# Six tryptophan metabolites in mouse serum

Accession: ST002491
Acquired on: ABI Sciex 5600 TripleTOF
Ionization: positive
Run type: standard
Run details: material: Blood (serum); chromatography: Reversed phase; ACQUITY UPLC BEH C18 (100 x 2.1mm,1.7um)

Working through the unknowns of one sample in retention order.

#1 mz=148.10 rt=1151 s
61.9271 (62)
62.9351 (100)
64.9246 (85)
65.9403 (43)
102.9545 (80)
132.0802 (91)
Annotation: Reads as inorganic or metal-containing ion. A better scan would help confirm this. Estimated probability 0.78.

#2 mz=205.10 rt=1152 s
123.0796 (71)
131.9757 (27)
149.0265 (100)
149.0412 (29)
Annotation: Reads as inorganic or metal-containing ion. A better scan would help confirm this. Estimated probability 0.78.

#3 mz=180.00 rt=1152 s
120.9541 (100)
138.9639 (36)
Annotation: Reads as inorganic or metal-containing ion. A better scan would help confirm this. Estimated probability 0.78.

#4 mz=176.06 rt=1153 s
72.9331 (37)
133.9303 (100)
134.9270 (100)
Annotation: Reads as inorganic or metal-containing ion. A better scan would help confirm this. Estimated probability 0.78.

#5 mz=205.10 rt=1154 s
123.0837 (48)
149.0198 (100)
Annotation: Reads as inorganic or metal-containing ion. A better scan would help confirm this. Estimated probability 0.78.

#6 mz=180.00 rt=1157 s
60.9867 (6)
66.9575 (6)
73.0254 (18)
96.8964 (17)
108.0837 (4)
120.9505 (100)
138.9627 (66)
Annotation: Reads as inorganic or metal-containing ion. Estimated probability 0.80.

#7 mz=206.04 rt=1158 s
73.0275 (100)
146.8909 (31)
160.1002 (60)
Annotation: Reads as inorganic or metal-containing ion. A better scan would help confirm this. Estimated probability 0.78.

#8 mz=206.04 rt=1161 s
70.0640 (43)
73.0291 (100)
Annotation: Reads as inorganic or metal-containing ion. A better scan would help confirm this. Estimated probability 0.78.

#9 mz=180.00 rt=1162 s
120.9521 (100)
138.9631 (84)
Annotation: Reads as inorganic or metal-containing ion. A better scan would help confirm this. Estimated probability 0.78.

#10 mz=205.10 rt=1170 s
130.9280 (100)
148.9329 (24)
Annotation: Reads as inorganic or metal-containing ion. A better scan would help confirm this. Estimated probability 0.78.

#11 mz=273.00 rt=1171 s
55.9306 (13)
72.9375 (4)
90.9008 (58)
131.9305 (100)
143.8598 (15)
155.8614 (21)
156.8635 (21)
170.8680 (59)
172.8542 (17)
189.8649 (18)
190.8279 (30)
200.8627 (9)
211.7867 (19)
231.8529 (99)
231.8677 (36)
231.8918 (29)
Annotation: Reads as inorganic or metal-containing ion. A better scan would help confirm this. Estimated probability 0.78.

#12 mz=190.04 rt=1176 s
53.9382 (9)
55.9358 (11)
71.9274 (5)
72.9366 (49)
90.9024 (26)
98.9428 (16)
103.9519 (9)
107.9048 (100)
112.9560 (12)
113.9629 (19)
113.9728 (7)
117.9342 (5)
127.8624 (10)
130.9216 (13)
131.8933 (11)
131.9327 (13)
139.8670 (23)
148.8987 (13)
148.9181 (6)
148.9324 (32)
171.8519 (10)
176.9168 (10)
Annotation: Reads as inorganic or metal-containing ion. Estimated probability 0.80.

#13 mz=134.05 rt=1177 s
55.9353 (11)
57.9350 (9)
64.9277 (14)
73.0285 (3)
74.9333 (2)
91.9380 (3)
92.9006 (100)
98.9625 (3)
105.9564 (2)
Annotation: Reads as inorganic or metal-containing ion. Estimated probability 0.80.

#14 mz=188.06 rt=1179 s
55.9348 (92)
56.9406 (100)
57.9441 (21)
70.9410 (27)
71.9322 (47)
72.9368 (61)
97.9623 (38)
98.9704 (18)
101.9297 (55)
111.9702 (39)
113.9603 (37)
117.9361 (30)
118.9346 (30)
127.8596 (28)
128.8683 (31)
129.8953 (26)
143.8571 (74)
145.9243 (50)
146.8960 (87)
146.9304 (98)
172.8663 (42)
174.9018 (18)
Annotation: Reads as inorganic or metal-containing ion. A better scan would help confirm this. Estimated probability 0.78.

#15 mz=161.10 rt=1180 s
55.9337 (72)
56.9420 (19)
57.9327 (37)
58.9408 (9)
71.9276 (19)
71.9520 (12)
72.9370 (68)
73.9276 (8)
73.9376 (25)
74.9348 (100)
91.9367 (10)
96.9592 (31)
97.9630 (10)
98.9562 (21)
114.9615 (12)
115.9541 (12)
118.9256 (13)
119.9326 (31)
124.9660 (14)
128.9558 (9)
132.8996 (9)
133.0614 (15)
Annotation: Reads as inorganic or metal-containing ion. Estimated probability 0.80.
